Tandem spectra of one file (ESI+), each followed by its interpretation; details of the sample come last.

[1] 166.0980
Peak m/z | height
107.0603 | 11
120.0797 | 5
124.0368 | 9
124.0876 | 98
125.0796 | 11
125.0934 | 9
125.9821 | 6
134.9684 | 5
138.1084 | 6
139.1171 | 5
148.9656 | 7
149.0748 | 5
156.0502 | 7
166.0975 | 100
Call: C8H12N3O+; most likely C8H11N3O as [M+H]+. No structure assigned. A better scan would help confirm this. Confidence 0.82. It comes off at 6.9 min.
Candidates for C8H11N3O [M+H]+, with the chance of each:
  N-(2,5-dimethylpyrimidin-4-yl)acetamide, CC(=O)Nc1nc(C)ncc1C (in silico) (0.08)
  CC(=O)Nc1cnc(C)nc1C (in silico) (0.04)
  CC(=O)Nc1nc(C)cnc1C (in silico) (0.03)
  other (0.85)

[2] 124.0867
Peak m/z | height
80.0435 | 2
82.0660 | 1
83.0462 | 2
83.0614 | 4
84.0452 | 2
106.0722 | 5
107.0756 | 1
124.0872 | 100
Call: The ion is C6H10N3+. A better scan would help confirm this. It comes off at 7.1 min.

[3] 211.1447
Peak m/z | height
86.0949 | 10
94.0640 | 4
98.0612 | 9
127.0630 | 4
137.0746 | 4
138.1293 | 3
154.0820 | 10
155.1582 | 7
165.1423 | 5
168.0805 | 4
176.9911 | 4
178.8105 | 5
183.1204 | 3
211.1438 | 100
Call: Best ion formula, uncertain: C11H19N2O2+. It comes off at 7.1 min.

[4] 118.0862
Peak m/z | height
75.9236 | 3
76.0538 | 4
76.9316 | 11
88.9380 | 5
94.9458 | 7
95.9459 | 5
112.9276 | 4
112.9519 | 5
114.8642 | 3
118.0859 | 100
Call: Best ion formula, uncertain: C5H12NO2+. It comes off at 7.1 min.

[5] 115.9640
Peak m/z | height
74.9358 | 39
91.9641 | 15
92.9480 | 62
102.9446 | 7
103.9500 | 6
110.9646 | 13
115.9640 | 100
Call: Likely inorganic or metal-containing ion. Confidence 0.80. It comes off at 7.2 min.

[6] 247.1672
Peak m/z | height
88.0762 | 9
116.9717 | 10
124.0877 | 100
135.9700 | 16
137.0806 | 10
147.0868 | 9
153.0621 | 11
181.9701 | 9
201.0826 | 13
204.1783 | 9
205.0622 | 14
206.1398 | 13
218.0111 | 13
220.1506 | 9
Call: The ion is C12H19N6+. A better scan would help confirm this. Confidence 0.92. It comes off at 7.3 min.

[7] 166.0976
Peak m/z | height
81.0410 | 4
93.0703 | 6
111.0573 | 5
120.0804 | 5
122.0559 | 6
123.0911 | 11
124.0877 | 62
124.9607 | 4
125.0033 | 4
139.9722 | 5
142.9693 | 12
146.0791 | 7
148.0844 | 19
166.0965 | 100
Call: Best ion formula, uncertain: C8H12N3O+. Confidence 0.56. It comes off at 7.4 min.
Candidates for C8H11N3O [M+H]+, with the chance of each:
  CC(=O)Nc1ccc(C)c(N)n1 (in silico) (0.04)
  CC(=O)Nc1nc(N)ccc1C (in silico) (0.03)
  CC(=O)Nc1cc(C)cc(N)n1 (in silico) (0.03)
  other (0.90)

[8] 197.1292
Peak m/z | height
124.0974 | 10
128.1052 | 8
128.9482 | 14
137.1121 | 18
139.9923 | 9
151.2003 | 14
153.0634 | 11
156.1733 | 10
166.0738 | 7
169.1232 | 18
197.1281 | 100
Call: Best ion formula, uncertain: C10H17N2O2+. A better scan would help confirm this. It comes off at 7.5 min.

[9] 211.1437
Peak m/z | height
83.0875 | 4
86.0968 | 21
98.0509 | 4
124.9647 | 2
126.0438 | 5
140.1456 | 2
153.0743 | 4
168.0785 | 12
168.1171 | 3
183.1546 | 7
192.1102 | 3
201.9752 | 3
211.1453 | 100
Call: The ion is C11H19N2O2+. A better scan would help confirm this. It comes off at 7.6 min.

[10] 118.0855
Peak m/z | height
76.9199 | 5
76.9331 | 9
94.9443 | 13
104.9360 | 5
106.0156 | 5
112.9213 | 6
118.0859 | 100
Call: Best ion formula, uncertain: C5H12NO2+. A better scan would help confirm this. It comes off at 7.7 min.

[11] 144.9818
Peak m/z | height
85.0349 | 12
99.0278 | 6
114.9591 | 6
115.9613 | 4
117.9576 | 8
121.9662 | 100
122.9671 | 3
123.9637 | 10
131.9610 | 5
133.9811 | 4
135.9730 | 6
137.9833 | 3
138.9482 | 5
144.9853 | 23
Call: Best ion formula, uncertain: C5H2N2NaS+. A better scan would help confirm this. Much of the strong signal is not assigned to this ion. It comes off at 7.8 min.

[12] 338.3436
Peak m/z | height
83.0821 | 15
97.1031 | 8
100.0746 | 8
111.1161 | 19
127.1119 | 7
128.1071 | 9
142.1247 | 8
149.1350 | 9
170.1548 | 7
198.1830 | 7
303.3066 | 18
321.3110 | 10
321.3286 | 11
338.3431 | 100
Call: Tentatively the lipid FA 22:1 amide (C22H43NO, [M+H]+). It comes off at 7.9 min.

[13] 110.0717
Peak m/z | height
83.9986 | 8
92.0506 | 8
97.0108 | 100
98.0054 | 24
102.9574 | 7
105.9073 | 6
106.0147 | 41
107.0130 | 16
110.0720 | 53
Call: C5H8N3+; most likely C5H7N3 as [M+H]+. No structure assigned. Much of the strong signal is not assigned to this ion. It comes off at 7.9 min.

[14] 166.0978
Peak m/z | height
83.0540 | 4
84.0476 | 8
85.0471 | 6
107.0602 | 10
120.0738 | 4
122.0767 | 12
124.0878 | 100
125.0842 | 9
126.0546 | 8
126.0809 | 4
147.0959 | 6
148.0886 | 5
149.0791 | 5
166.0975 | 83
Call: C8H12N3O+; most likely C8H11N3O as [M+H]+. No structure assigned. A better scan would help confirm this. Confidence 0.91. It comes off at 8.0 min.
Candidates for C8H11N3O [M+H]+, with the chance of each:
  N-(2,5-dimethylpyrimidin-4-yl)acetamide, CC(=O)Nc1nc(C)ncc1C (in silico) (0.07)
  N-(2,6-dimethylpyrimidin-4-yl)acetamide, CC(=O)Nc1cc(C)nc(C)n1 (in silico) (0.06)
  N-(4,6-dimethylpyrimidin-2-yl)acetamide, CC(=O)Nc1nc(C)cc(C)n1 (0.05)
  other (0.82)

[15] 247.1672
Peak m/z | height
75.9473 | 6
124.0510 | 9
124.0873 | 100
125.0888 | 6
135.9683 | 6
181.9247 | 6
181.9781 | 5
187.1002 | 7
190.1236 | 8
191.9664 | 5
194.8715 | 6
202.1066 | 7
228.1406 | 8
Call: The ion is C12H19N6+. A better scan would help confirm this. Confidence 0.97. It comes off at 8.1 min.

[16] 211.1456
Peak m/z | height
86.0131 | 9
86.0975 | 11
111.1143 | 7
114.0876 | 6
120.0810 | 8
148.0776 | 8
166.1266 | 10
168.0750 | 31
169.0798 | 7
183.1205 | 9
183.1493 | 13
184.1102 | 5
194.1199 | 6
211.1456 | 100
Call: The ion is C11H19N2O2+. A better scan would help confirm this. It comes off at 8.2 min.

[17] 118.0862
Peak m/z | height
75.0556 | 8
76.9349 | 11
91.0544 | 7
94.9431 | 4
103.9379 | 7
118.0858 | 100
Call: Best ion formula, uncertain: C5H12NO2+. It comes off at 8.2 min.

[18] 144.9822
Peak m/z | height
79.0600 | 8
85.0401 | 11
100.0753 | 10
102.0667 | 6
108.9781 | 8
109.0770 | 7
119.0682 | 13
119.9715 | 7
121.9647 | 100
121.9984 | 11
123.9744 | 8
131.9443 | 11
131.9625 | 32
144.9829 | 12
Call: Best ion formula, uncertain: C5H2N2NaS+. A better scan would help confirm this. Much of the strong signal is not assigned to this ion. It comes off at 8.5 min.

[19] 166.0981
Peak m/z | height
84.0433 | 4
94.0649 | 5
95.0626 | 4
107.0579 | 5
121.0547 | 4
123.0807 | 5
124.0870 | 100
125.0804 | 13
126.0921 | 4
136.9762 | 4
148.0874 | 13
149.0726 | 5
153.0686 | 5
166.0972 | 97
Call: C8H12N3O+; most likely C8H11N3O as [M+H]+. No structure assigned. A better scan would help confirm this. Confidence 0.84. It comes off at 8.5 min.
Candidates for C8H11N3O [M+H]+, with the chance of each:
  N-(2,5-dimethylpyrimidin-4-yl)acetamide, CC(=O)Nc1nc(C)ncc1C (in silico) (0.08)
  CC(=O)Nc1cnc(C)nc1C (in silico) (0.04)
  CC(=O)Nc1nc(C)cnc1C (in silico) (0.03)
  other (0.85)

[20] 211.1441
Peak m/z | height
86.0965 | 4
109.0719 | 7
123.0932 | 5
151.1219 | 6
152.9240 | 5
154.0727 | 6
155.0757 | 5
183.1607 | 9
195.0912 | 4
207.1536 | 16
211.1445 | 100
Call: Fragments: 151.1219 C9H15N2+, 123.0932 C7H11N2+, 86.0965 C5H12N+. Best ion formula, uncertain: C11H19N2O2+. It comes off at 8.7 min.

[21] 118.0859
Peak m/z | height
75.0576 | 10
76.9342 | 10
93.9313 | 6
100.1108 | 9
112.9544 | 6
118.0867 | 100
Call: Best ion formula, uncertain: C5H12NO2+. It comes off at 8.7 min.

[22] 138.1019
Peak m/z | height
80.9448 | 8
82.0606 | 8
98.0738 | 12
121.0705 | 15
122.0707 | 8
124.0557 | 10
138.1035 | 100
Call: The ion is C7H12N3+. A better scan would help confirm this. It comes off at 8.9 min.

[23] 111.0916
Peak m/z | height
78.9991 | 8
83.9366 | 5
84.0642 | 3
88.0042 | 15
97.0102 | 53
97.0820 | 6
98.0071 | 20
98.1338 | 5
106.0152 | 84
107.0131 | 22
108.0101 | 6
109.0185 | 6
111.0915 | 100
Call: Best ion formula, uncertain: C6H11N2+. Much of the strong signal is not assigned to this ion. It comes off at 9.0 min.

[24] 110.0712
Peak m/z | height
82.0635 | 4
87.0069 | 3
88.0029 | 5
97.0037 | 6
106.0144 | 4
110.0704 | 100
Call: The ion is C5H8N3+. A better scan would help confirm this. It comes off at 9.0 min.

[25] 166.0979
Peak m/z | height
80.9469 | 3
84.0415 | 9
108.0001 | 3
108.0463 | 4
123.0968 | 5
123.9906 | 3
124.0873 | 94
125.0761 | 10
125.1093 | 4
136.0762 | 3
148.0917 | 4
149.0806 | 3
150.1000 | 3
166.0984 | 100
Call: C8H12N3O+; most likely C8H11N3O as [M+H]+. No structure assigned. A better scan would help confirm this. Confidence 0.93. It comes off at 9.0 min.
Candidates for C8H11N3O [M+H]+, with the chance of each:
  N-(2,5-dimethylpyrimidin-4-yl)acetamide, CC(=O)Nc1nc(C)ncc1C (in silico) (0.07)
  N-(2,6-dimethylpyrimidin-4-yl)acetamide, CC(=O)Nc1cc(C)nc(C)n1 (in silico) (0.06)
  N-(4,6-dimethylpyrimidin-2-yl)acetamide, CC(=O)Nc1nc(C)cc(C)n1 (0.05)
  other (0.82)

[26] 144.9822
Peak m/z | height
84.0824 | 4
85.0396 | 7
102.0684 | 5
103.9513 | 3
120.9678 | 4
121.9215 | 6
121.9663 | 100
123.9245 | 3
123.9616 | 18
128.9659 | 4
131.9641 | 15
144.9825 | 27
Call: Likely inorganic or metal-containing ion. Confidence 0.80. It comes off at 9.0 min.

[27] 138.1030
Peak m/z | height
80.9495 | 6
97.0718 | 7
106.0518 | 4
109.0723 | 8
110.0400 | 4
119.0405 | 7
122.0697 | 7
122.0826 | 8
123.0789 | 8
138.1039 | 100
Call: Best ion formula, uncertain: C7H12N3+. It comes off at 9.4 min.

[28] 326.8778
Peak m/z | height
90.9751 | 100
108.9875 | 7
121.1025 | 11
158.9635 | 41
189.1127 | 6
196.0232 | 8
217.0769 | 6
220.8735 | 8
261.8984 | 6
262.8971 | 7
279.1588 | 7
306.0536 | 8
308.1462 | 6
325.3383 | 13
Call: Probably not a sample metabolite as such: salt cluster ion, C2H6O6Cl2Na4K+. A better scan would help confirm this. Confidence 0.94. It comes off at 9.4 min.

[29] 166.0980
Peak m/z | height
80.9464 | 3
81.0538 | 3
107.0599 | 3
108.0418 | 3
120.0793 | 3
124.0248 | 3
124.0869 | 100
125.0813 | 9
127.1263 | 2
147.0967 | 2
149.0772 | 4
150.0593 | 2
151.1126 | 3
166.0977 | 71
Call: C8H12N3O+; most likely C8H11N3O as [M+H]+. No structure assigned. A better scan would help confirm this. Confidence 0.89. It comes off at 9.5 min.

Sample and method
Organism listed for the study: Escherichia coli
MS platform: maXis 4G
Preparation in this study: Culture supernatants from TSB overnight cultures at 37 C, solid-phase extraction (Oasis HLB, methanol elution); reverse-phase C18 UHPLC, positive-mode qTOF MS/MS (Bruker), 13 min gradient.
Material: culture supernatant
Extract: solid-phase extraction, methanol eluate
Medium: tryptic soy broth
Project: AMG Bloom Attack
Tags: bacteria, cultures, bloom
Accession: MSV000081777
